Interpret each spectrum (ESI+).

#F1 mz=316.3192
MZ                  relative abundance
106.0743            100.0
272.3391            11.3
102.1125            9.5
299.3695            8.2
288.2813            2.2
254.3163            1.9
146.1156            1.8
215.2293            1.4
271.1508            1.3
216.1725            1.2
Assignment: Tentative composition C19H42NO2+. A better scan would help confirm this. Much of the strong signal is not assigned to this ion. tR 11.2 min.

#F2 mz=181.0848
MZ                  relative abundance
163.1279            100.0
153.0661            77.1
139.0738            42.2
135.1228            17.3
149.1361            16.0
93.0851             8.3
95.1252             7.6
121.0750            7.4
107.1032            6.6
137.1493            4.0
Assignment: Tentative composition C10H13O3+. A better scan would help confirm this. Much of the strong signal is not assigned to this ion. tR 11.2 min.

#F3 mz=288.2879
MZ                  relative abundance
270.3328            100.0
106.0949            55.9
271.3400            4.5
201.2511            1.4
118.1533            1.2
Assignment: Tentative composition C17H38NO2+. A better scan would help confirm this. Much of the strong signal is not assigned to this ion. tR 11.3 min.

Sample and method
Species: Homo sapiens
Acquired on: LTQ Orbitrap Velos (Thermo Scientific)
Sample metadata: material: maternal plasma
Study: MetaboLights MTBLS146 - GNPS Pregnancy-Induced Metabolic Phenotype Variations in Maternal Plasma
Tags: Homo sapiens
MassIVE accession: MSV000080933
